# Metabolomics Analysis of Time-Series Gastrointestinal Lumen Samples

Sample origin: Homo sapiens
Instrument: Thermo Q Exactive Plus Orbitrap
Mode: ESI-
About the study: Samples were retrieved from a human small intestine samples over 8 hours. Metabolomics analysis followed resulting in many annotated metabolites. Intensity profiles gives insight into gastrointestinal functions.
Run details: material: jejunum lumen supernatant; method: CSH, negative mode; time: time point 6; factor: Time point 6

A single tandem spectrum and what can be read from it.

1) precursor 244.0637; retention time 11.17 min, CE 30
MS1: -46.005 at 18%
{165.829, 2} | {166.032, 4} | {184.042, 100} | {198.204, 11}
Ion formula probably C10H14NO4S-. A better scan would help confirm this.
Assigned peaks: 166.032 C8H8NOS- (C2H6O3 lost) | 184.042 C8H10NO2S- (C2H4O2 lost)
